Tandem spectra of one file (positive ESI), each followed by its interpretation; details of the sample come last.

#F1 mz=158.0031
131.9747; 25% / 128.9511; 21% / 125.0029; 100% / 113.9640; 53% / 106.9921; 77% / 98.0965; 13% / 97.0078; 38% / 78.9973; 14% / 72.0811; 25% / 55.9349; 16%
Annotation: No confident formula. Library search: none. Eluted at 3.4 min.

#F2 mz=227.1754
227.1756; 55% = C12H23N2O2+ precursor / 223.0762; 10% / 209.1656; 26% = C12H21N2O+ (loss of H2O) / 205.0656; 9% / 184.1000; 21% / 182.0969; 7% / 121.1015; 8% = C9H13+ (loss of C3H10N2O2) / 100.1122; 100% = C6H14N+ (loss of C6H9NO2) / 95.0857; 8% = C7H11+ (loss of C5H12N2O2) / 90.9767; 19%
Annotation: Tentative composition C12H23N2O2+. (p = 0.83). Eluted at 3.4 min.

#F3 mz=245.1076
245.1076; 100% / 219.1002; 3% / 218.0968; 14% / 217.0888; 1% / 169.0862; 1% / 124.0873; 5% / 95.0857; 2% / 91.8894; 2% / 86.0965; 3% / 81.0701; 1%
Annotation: C17H13N2+; most likely C17H12N2 as [M+H]+. No structure assigned. Eluted at 3.4 min.

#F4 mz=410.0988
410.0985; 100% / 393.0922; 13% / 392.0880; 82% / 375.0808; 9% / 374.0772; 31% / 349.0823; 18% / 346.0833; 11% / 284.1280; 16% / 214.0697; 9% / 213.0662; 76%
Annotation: Mass differences fit H2O to 392.0880, 2 H2O to 374.0772, CH2O2 + H2O to 346.0833. Ranked ion formulas (unconfirmed): C20H16N3O7+, score 0.84. The first would be C20H15N3O7 as [M+H]+. Assuming C20H16N3O7+: main product ions: 392.0880 C20H14N3O6+, 374.0772 C20H12N3O5+, 349.0823 C19H13N2O5+, 346.0833 C19H12N3O4+, 213.0662 C12H9N2O2+. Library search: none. Eluted at 3.4 min.

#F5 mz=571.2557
442.1981; 1% / 319.1174; 1% / 318.1169; 18% / 317.1134; 100% = C16H17N2O5+ / 305.1133; 3% / 300.1062; 3% / 299.1028; 19% = C16H15N2O4+ / 138.0918; 3% / 131.0688; 3% / 130.0655; 35% = C9H8N+
Annotation: C32H35N4O6+; most likely C32H34N4O6 as [M+H]+. No structure assigned. (p = 0.81). Eluted at 3.4 min.

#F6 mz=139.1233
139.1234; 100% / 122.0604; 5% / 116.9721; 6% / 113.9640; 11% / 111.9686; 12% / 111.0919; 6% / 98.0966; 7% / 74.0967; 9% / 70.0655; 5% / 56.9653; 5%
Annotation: Tentative composition C8H15N2+. The call may need more than this one scan. Eluted at 3.4 min.

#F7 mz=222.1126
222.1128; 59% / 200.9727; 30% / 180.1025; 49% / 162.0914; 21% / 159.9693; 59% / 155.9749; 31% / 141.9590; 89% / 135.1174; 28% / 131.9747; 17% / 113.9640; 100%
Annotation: Tentative composition C12H16NO3+. Some main peaks are unassigned, so the spectrum may be mixed. Eluted at 3.4 min.

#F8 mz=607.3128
485.1509; 5% / 304.1742; 7% / 303.1705; 39% = C17H23N2O3+ / 301.1552; 7% = C17H21N2O3+ / 286.1190; 6% = C15H16N3O3+ / 228.1133; 4% = C13H14N3O+ / 214.0980; 5% = C12H12N3O+ / 181.1057; 11% / 180.1023; 100% = C10H14NO2+ / 124.0761; 10% = C7H10NO+
Annotation: C33H43N4O7+; most likely C33H42N4O7 as [M+H]+. No structure assigned. Class: Tetrapyrroles and derivatives. (p = 0.87). Eluted at 3.5 min.

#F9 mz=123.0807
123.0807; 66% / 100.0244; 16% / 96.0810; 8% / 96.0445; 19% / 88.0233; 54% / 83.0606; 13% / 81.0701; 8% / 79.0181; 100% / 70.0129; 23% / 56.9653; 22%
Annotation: C8H11O+; most likely C8H10O as [M+H]+. No structure assigned. Eluted at 3.5 min.

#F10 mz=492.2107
492.2111; 100% = C25H31N3NaO6+ precursor / 368.1320; 22% / 367.1268; 83% = C18H20N2NaO5+ (loss of C7H11NO) / 324.1434; 17% = C14H23NNaO6+ (loss of C11H8N2) / 323.1366; 24% = C17H20N2NaO3+ (loss of C8H11NO3) / 251.1158; 22% = C14H16N2NaO+ / 237.0411; 14% = C12H8NNaO3+• / 236.0378; 21% / 217.0713; 44% = C9H13O6+ / 91.8892; 16%
Annotation: C25H31N3NaO6+; most likely C25H31N3O6 as [M+Na]+. No structure assigned. A better scan would help confirm this. (p = 0.74). Eluted at 3.5 min.

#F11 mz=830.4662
453.2711; 9% / 356.2176; 19% / 328.2229; 9% = C16H30N3O4+ / 280.1381; 8% / 279.1342; 88% = C14H19N2O4+ / 243.1342; 18% = C11H19N2O4+ / 225.1234; 45% = C11H17N2O3+ / 169.1338; 28% = C9H17N2O+ / 86.0966; 100% = C5H12N+ / 70.0655; 62% = C4H8N+
Annotation: C41H64N7O11+; most likely C41H63N7O11 as [M+H]+. No structure assigned. (p = 0.82). Eluted at 3.5 min.

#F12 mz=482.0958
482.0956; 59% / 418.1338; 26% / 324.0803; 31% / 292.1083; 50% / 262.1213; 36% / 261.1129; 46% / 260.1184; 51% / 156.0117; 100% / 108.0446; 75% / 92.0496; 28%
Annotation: Fragments with one fitting formula: 108.0446 C6H6NO+, 92.0496 C6H6N+. No confident formula. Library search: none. Eluted at 3.6 min.

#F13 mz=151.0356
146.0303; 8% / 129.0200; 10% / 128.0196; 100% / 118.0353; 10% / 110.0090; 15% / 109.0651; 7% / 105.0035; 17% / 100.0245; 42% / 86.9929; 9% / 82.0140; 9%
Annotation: Probably not a sample metabolite as such: magnesium adduct ion, MgC5H7N2O2+. (p = 0.79). Eluted at 3.6 min.

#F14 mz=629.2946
329.1476; 32% = C16H22N2NaO4+ / 328.1352; 27% / 327.1318; 100% = C16H20N2NaO4+ / 325.1527; 28% = C17H22N2NaO3+ / 205.0713; 14% = C8H13O6+ / 204.0636; 59% = C9H11NNaO3+ / 202.0845; 98% = C10H13NNaO2+ / 191.0558; 34% / 180.1022; 19% = C10H14NO2+ / 132.0424; 22% = C6H7NNaO+
Annotation: C33H42N4NaO7+; most likely C33H42N4O7 as [M+Na]+. No structure assigned. Class: Tetrapyrroles and derivatives. (p = 0.71). Eluted at 3.6 min.

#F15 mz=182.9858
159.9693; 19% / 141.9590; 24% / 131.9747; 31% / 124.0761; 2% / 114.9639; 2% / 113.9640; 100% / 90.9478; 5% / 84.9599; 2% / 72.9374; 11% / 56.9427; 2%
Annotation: Likely inorganic or metal-containing ion. (p = 0.80). Eluted at 3.6 min.

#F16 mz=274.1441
274.1440; 100% = C16H20NO3+ precursor / 257.0922; 39% / 190.0585; 10% / 189.0551; 88% = C11H9O3+ (loss of C5H11N) / 161.0599; 8% = C10H9O2+ (loss of C6H11NO) / 152.1073; 8% = C9H14NO+ (loss of C7H6O2) / 147.0444; 7% = C9H7O2+ (loss of C7H13NO) / 123.0443; 11% = C7H7O2+ (loss of C9H13NO) / 112.0759; 9% = C6H10NO+ (loss of C10H10O2) / 86.0966; 18% = C5H12N+ (loss of C11H8O3)
Annotation: [M+H]+ of C16H19NO3; best candidate, uncertain: O=C(C=CC=Cc1ccc(O)c(O)c1)N1CCCCC1. (p = 0.64). Eluted at 3.6 min.
Ranked candidates for C16H19NO3 [M+H]+: O=C(C=CC=Cc1ccc(O)c(O)c1)N1CCCCC1, p=0.64 | not listed, p=0.36

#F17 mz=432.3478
432.3481; 5% = C27H46NO3+ precursor / 416.3436; 3% / 415.3404; 33% / 414.3371; 100% = C27H44NO2+ (loss of H2O) / 273.2216; 10% = C19H29O+ (loss of C8H17NO2) / 255.2108; 3% / 161.1326; 4% = C12H17+ / 124.1126; 3% / 112.0760; 24% = C6H10NO+ / 84.0810; 4%
Annotation: Tentatively CC1CNC2C(C)C3C(CC4C5CCC6CC(O)CCC6(C)C5CCC43C)OC2(O)C1 or a related isomer (C27H45NO3, [M+H]+). Class: Steroids and steroid derivatives. (p = 0.51). Eluted at 3.6 min.
Ranked candidates for C27H45NO3 [M+H]+: CC1CNC2C(C)C3C(CC4C5CCC6CC(O)CCC6(C)C5CCC43C)OC2(O)C1, p=0.35 | CC1CNC2(CC1O)OC1CC3C4CCC5CC(O)CCC5(C)C4CCC3(C)C1C2C, p=0.06 | Peimine, CC1CCC2N(C1)CC1C3CC4C(CC(O)C5CC(O)CCC54C)C3CCC1C2(C)O, p=0.03 | not listed, p=0.56

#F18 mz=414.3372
414.3370; 100% = C27H44NO2+ precursor / 290.1392; 4% / 289.1183; 5% / 273.2213; 5% = C19H29O+ (loss of C8H15NO) / 255.2108; 4% = C19H27+ (loss of C8H17NO2) / 161.1326; 5% = C12H17+ / 124.1125; 4% = C8H14N+ / 112.0759; 35% = C6H10NO+ / 95.0857; 4% = C7H11+ / 84.0810; 7% = C5H10N+
Annotation: C27H44NO2+; most likely C27H43NO2 as [M+H]+. No structure assigned. (p = 0.76). Eluted at 3.6 min.
Ranked candidates for C27H43NO2 [M+H]+: CC1C=CC2(NC1)OC1CC3C4CCC5CC(O)CCC5(C)C4CCC3(C)C1C2C (in silico), p=0.11 | CC1CNC2=C(C1)OC1CC3C4CCC5CC(O)CCC5(C)C4CCC3(C)C1C2C, p=0.06 | CC1CN=C(C(C)C2CCC3C4CCC5CC(O)CCC5(C)C4CCC23C)C(=O)C1, p=0.05 | not listed, p=0.78

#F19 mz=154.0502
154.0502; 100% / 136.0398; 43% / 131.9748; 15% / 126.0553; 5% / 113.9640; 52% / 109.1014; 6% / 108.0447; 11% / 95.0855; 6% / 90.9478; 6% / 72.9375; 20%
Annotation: C7H8NO3+; most likely C7H7NO3 as [M+H]+. No structure assigned. Eluted at 3.6 min.

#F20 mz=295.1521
295.1521; 100% = C14H24NaO5+ precursor / 277.2164; 5% / 203.1078; 6% = C13H15O2+ (loss of CH9NaO3) / 161.1328; 5% = C12H17+ (loss of C2H7NaO5) / 157.0498; 16% = C7H9O4+ (loss of C7H15NaO) / 135.1174; 6% = C10H15+ (loss of C4H9NaO5) / 121.1015; 7% = C9H13+ (loss of C5H11NaO5) / 107.0858; 5% = C8H11+ (loss of C6H13NaO5) / 91.8892; 8% / 90.9767; 7%
Annotation: Tentative composition C14H24NaO5+. This ion alone may not settle the call. (p = 0.67). Eluted at 3.7 min.

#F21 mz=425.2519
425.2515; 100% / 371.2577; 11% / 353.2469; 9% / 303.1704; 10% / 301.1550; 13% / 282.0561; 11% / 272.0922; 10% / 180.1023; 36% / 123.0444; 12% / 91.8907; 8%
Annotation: Tentative composition C21H38NaO7+. This ion alone may not settle the call. Eluted at 3.7 min.

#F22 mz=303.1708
303.1707; 3% = C17H23N2O3+ precursor / 181.1057; 11% / 180.1023; 100% = C10H14NO2+ (loss of C7H9NO) / 138.0918; 3% / 125.0794; 1% / 124.0761; 23% = C7H10NO+ (loss of C10H13NO2) / 120.0809; 1%
Annotation: Tentative composition C17H23N2O3+. (p = 0.53). Eluted at 3.7 min.

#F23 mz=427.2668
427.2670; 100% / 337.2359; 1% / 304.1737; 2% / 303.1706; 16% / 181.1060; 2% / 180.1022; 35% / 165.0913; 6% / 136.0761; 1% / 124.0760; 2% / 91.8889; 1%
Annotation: The ion is C21H40NaO7+. This ion alone may not settle the call. Eluted at 3.7 min.

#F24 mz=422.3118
277.2165; 100% = C18H29O2+ (loss of C3H15NO5) / 195.1386; 57% = C12H19O2+ / 189.1126; 64% = C9H17O4+ / 173.1177; 57% = C9H17O3+ / 125.0964; 53% = C8H13O+ / 123.1172; 40% = C9H15+ / 99.0806; 39% = C6H11O+ / 97.1013; 39% = C7H13+ / 81.0701; 66% = C6H9+ / 67.0546; 46% = C5H7+
Annotation: Probably MG 18:1;O3, C21H40O7, as [M+NH4]+. (p = 0.84). Eluted at 3.8 min.

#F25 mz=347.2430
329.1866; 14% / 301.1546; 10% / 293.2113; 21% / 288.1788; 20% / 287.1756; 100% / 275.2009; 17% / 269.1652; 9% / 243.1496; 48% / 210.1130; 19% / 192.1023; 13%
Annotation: The ion is C18H35O6+. A better scan would help confirm this. Eluted at 3.8 min.

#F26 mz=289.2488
255.1597; 4% / 244.1906; 9% = C13H26NO3+ (loss of C2H7N) / 227.1836; 14% / 226.1803; 100% = C13H24NO2+ (loss of C2H9NO) / 208.1701; 6% = C13H22NO+ (loss of C2H11NO2) / 180.1749; 13% = C12H22N+ (loss of C3H11NO3) / 166.0866; 18% / 163.1485; 6% = C12H19+ (loss of C3H14N2O3) / 95.0854; 4% = C7H11+ (loss of C8H22N2O3) / 90.9768; 8%
Annotation: Tentative composition C15H33N2O3+. (p = 0.61). Eluted at 3.8 min.

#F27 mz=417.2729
417.2727; 100% = C22H38N2NaO4+ precursor / 294.1364; 29% / 262.1216; 8% / 201.1128; 12% = C10H17O4+ / 159.1172; 4% = C12H15+ / 147.0657; 6% = C6H11O4+ / 129.0550; 8% = C6H9O3+ / 111.0443; 11% = C6H7O2+ / 101.0599; 4% = C5H9O2+ / 71.0859; 5% = C5H11+
Annotation: The ion is C22H38N2NaO4+. This ion alone may not settle the call. (p = 0.94). Eluted at 3.8 min.

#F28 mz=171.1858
171.1858; 23% = C10H23N2+ precursor / 143.1501; 9% / 142.1468; 100% / 113.1075; 24% = C6H13N2+ (loss of C4H10) / 100.1122; 80% = C6H14N+ (loss of C4H9N) / 89.0710; 7% / 88.9527; 5% / 86.0965; 8% = C5H12N+ (loss of C5H11N) / 72.0811; 11% = C4H10N+ (loss of C6H13N) / 72.0447; 5%
Annotation: C10H23N2+; most likely C10H22N2 as [M+H]+. No structure assigned. (p = 0.89). Eluted at 3.8 min.
Ranked candidates for C10H22N2 [M+H]+: N,N,N',N'-tetraethylethene-1,2-diamine, CCN(C=CN(CC)CC)CC, p=0.17 | not listed, p=0.83

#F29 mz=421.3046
421.3039; 100% = C22H42N2NaO4+ precursor / 369.2649; 9% / 351.2548; 9% = C21H35O4+ (loss of CH7N2Na) / 295.2271; 15% = C18H31O3+ (loss of C4H11N2NaO) / 277.2162; 35% = C18H29O2+ (loss of C4H13N2NaO2) / 159.1170; 10% = C12H15+ / 125.0964; 12% = C8H13O+ / 124.0398; 19% = C6H6NO2+ / 121.1017; 15% = C9H13+ / 81.0700; 15% = C6H9+
Annotation: C22H42N2NaO4+; most likely C22H42N2O4 as [M+Na]+. No structure assigned. This ion alone may not settle the call. (p = 0.74). Eluted at 3.9 min.

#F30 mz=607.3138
301.1547; 2% / 292.1734; 4% / 291.1705; 18% = C16H23N2O3+ / 273.1598; 8% = C16H21N2O2+ / 180.1021; 4% / 168.1020; 2% / 167.0898; 9% / 166.0865; 100% = C9H12NO2+ / 149.0792; 2% / 148.0760; 22% = C9H10NO+
Annotation: Tentative composition C33H43N4O7+. (p = 0.88). Eluted at 3.9 min.

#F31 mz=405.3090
405.3090; 100% = C22H42N2NaO3+ precursor / 371.2581; 22% / 353.2477; 37% / 162.1124; 7% = C7H16NO3+ / 125.0967; 7% = C8H13O+ / 121.1016; 10% = C9H13+ / 109.1016; 8% = C8H13+ / 97.1015; 8% = C7H13+ / 95.0857; 8% = C7H11+ / 81.0703; 10% = C6H9+
Annotation: C22H42N2NaO3+; most likely C22H42N2O3 as [M+Na]+. No structure assigned. This ion alone may not settle the call. (p = 0.92). Eluted at 3.9 min.

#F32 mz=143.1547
143.1547; 20% = C8H19N2+ precursor / 121.9665; 46% / 120.0239; 12% / 114.1154; 100% / 103.9557; 10% / 102.9704; 9% / 100.1122; 85% = C6H14N+ (loss of C2H5N) / 85.0762; 10% = C4H9N2+ (loss of C4H10) / 84.9599; 42% / 72.0811; 36% = C4H10N+ (loss of C4H9N)
Annotation: C8H19N2+; most likely C8H18N2 as [M+H]+. No structure assigned. (p = 0.74). Eluted at 3.9 min.

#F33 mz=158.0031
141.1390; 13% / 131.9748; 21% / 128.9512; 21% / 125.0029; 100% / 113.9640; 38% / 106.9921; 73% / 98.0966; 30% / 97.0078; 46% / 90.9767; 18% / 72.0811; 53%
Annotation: No confident formula. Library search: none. Eluted at 4.0 min.

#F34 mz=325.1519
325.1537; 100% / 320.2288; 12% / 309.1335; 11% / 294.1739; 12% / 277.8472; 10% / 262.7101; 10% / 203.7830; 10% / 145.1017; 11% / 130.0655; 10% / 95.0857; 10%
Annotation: Tentative composition C17H22N2NaO3+. A better scan would help confirm this. Eluted at 4.0 min.

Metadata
Organism or sample type: Homo sapiens
Acquired on: Q Exactive
Study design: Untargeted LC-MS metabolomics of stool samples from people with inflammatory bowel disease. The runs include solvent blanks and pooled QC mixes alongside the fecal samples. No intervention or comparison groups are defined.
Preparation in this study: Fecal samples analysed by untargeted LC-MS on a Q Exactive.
Material: feces
Clinical group: inflammatory bowel disease
Title: IBD Stool Samples Metabolomics
Keywords: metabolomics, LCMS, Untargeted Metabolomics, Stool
